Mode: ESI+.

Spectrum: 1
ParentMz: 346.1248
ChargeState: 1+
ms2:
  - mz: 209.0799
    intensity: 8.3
    ion: "C11H13O4+"
  - mz: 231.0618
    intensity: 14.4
    ion: "C11H12NaO4+"
  - mz: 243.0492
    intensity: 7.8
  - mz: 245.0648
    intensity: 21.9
    ion: "C11H12NNaO4+•"
  - mz: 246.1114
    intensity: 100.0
    ion: "C14H16NO3+"
  - mz: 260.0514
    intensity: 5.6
    ion: "C11H11NNaO5+ loss of C5H10O"
  - mz: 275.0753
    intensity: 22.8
    ion: "C12H14NNaO5+•"
  - mz: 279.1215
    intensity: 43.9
    ion: "C15H19O5+ loss of CH2NNaO"
  - mz: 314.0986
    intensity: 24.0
    ion: "C15H17NNaO5+ loss of CH4O"
  - mz: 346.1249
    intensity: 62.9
    ion: "C16H21NNaO6+ precursor"
-> Ion C16H21NNaO6+, likely [M+Na]+ of C16H21NO6; structure open. Estimated probability 0.87. Elutes at 5.7 min.

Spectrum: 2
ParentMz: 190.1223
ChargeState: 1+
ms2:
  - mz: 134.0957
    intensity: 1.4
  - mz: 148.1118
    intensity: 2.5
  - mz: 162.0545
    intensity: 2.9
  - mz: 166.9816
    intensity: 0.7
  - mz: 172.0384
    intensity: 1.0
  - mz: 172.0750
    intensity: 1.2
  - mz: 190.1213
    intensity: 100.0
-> The ion is C12H16NO+. Elutes at 2.4 min.

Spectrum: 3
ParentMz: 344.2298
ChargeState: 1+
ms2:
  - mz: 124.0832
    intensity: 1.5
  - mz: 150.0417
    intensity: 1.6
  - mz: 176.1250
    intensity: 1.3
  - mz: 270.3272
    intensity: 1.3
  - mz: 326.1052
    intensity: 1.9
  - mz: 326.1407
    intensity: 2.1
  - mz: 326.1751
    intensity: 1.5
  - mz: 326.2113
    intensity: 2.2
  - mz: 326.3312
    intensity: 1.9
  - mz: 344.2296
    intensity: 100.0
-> Best ion formula, uncertain: C18H31N3NaO2+. Another ion of the same compound would help confirm this. Elutes at 5.5 min.

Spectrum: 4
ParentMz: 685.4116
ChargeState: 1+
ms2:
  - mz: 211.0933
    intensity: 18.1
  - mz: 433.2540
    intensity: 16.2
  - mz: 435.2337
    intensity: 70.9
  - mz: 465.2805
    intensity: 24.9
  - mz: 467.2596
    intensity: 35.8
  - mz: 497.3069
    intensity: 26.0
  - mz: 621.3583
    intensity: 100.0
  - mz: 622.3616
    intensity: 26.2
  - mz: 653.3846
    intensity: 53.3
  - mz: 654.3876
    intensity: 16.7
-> Neutral losses: CH4O to 653.3846. Elutes at 10.0 min.

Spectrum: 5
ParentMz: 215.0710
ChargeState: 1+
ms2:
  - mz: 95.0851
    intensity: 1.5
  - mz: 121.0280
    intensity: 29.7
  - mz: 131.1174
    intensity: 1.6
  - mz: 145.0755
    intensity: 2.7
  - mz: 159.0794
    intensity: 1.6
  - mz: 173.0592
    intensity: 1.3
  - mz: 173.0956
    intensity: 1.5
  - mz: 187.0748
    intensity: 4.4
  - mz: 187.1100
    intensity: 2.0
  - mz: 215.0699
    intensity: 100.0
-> Not annotated. Elutes at 4.9 min.

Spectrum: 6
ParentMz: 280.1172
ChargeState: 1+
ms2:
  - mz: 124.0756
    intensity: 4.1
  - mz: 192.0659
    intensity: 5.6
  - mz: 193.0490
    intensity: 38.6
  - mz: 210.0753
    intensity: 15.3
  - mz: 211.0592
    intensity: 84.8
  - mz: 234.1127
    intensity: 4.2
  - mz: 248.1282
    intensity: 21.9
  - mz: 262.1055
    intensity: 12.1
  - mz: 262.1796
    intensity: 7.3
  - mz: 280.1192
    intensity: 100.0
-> Neutral losses: H2O to 262.1055. Candidate ion formulas, none certain: C14H18NO5+ (45% of fragment height). The first would be C14H17NO5 as [M+H]+. If C14H18NO5+: fragment formulas: 262.1055 C14H16NO4+, 211.0592 C10H11O5+, 210.0753 C10H12NO4+, 193.0490 C10H9O4+, 124.0756 C7H10NO+. Elutes at 4.8 min.

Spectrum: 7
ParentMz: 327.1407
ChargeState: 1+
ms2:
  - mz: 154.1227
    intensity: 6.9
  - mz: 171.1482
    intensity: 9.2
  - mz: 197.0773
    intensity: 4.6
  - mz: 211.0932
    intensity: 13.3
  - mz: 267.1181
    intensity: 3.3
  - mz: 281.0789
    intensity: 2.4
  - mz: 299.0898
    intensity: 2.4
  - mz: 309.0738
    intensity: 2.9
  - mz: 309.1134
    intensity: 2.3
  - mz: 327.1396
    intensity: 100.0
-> Best ion formula, uncertain: C14H24NaO7+. The call may need more than this one scan. Elutes at 5.5 min.

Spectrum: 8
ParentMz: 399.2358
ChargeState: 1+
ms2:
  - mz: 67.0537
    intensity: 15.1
    ion: "C5H7+"
  - mz: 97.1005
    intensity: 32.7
    ion: "C7H13+"
  - mz: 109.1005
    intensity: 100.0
    ion: "C8H13+"
  - mz: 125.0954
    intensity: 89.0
    ion: "C8H13O+"
  - mz: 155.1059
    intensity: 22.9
    ion: "C9H15O2+"
  - mz: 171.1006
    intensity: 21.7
    ion: "C9H15O3+"
  - mz: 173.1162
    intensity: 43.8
    ion: "C9H17O3+"
  - mz: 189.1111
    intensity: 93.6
    ion: "C9H17O4+"
  - mz: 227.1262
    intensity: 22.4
    ion: "C12H19O4+"
  - mz: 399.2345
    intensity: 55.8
    ion: "C21H35O7+ precursor"
-> Ion C21H35O7+, likely [M+H]+ of C21H34O7; structure open. Estimated probability 0.73. Elutes at 7.5 min.

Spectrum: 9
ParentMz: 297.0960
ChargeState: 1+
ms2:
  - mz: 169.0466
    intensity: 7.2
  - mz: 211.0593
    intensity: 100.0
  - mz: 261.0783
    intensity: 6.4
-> Candidate ion formulas, none certain: C14H17O7+ (37% of fragment height). The first would be C14H16O7 as [M+H]+. Elutes at 4.8 min.

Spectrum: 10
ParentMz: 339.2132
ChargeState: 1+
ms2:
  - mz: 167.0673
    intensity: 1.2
    ion: "C7H12NaO3+"
  - mz: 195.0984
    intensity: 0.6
    ion: "C9H16NaO3+"
  - mz: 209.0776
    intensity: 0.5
    ion: "C9H14NaO4+"
  - mz: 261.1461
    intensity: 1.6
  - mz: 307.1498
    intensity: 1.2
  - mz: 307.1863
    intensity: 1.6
    ion: "C16H28NaO4+ loss of CH4O"
  - mz: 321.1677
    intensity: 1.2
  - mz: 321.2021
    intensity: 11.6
    ion: "C17H30NaO4+ loss of H2O"
  - mz: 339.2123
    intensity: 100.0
    ion: "C17H32NaO5+ precursor"
-> Ion C17H32NaO5+, likely [M+Na]+ of C17H32O5; structure open. Estimated probability 0.90. Elutes at 6.3 min.

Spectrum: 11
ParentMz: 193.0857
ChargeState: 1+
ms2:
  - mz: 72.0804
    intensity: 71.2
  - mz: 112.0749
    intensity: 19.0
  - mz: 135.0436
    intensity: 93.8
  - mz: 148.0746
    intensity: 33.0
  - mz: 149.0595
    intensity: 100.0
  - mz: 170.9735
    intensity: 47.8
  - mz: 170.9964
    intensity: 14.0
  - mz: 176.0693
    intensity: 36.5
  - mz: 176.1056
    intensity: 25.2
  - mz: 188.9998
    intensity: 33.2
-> Best ion formula, uncertain: C11H13O3+. Much of the strong signal is not assigned to this ion. Elutes at 0.9 min.

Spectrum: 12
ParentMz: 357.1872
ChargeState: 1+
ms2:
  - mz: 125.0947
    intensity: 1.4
    ion: "C8H13O+"
  - mz: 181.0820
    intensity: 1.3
    ion: "C8H14NaO3+"
  - mz: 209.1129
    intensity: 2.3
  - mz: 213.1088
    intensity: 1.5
    ion: "C9H18NaO4+"
  - mz: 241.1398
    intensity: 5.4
    ion: "C11H22NaO4+"
  - mz: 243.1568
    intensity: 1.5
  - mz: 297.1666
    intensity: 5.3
    ion: "C14H26NaO5+ loss of C2H4O2"
  - mz: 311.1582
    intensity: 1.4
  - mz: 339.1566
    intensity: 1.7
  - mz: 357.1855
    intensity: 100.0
    ion: "C16H30NaO7+ precursor"
-> Best ion formula, uncertain: C16H30NaO7+. Estimated probability 0.82. Elutes at 7.2 min.

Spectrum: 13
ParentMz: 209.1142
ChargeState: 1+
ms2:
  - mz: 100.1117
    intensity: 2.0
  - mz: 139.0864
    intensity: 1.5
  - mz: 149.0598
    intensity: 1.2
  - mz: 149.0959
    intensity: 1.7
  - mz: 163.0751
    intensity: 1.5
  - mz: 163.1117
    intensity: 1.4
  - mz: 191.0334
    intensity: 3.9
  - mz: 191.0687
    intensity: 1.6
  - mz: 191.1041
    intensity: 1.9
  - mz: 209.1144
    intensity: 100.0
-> Best ion formula, uncertain: C10H18NaO3+. The call may need more than this one scan. Elutes at 3.2 min.

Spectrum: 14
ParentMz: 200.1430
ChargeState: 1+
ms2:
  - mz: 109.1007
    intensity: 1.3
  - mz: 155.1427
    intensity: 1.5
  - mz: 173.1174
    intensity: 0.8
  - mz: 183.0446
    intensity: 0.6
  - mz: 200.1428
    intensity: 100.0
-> Best ion formula, uncertain: C14H18N+. Elutes at 4.8 min.

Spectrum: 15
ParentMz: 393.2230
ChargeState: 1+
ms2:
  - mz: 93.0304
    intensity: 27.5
    ion: "C4H6NaO+"
  - mz: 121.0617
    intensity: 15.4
    ion: "C6H10NaO+"
  - mz: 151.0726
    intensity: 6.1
    ion: "C7H12NaO2+"
  - mz: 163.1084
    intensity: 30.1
    ion: "C9H16NaO+"
  - mz: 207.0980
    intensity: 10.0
    ion: "C10H16NaO3+"
  - mz: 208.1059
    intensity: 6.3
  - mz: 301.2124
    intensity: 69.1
    ion: "C18H30NaO2+ loss of C2H4O4"
  - mz: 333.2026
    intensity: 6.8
    ion: "C18H30NaO4+ loss of C2H4O2"
  - mz: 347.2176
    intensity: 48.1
    ion: "C19H32NaO4+ loss of CH2O2"
  - mz: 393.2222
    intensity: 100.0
    ion: "C20H34NaO6+ precursor"
-> Best ion formula, uncertain: C20H34NaO6+. Estimated probability 0.66. Elutes at 7.3 min.

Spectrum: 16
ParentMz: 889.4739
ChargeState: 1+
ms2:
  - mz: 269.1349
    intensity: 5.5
    ion: "C12H22NaO5+"
  - mz: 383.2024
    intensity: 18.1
    ion: "C18H32NaO7+"
  - mz: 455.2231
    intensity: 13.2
    ion: "C21H36NaO9+"
  - mz: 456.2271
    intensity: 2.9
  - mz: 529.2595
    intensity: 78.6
    ion: "C24H42NaO11+"
  - mz: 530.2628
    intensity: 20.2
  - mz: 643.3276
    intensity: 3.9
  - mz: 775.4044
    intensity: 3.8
    ion: "C36H64NaO16+"
  - mz: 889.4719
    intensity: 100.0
    ion: "C42H74NaO18+ precursor"
-> Tentatively CCC(C)C(O)C(=O)OC(C(=O)OC(C(=O)OCC(O)C(O)C(O)C(O)COC(=O)C(OC(=O)C(OC(=O)C(O)C(C)CC)C(C)CC)C(C)CC)C(C)CC)C(C)CC or a related isomer (C42H74O18, [M+Na]+). Estimated probability 0.52. Elutes at 10.3 min.
Candidates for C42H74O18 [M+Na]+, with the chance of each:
  0.18 CCC(C)C(O)C(=O)OC(C(=O)OC(C(=O)OCC(O)C(O)C(O)C(O)COC(=O)C(OC(=O)C(OC(=O)C(O)C(C)CC)C(C)CC)C(C)CC)C(C)CC)C(C)CC
  0.05 CCC(C)C(O)C(=O)OC(C(=O)OC(C(=O)OC(C(=O)OC(C(=O)OC(C(=O)OCC(O)C(O)C(O)C(O)CO)C(C)CC)C(C)CC)C(C)CC)C(C)CC)C(C)CC (in silico)
  0.77 none of these

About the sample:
Source given for the study: environmental samples
MS platform: LTQ Orbitrap Elite
Sample: material: sea spray aerosol on filter
Data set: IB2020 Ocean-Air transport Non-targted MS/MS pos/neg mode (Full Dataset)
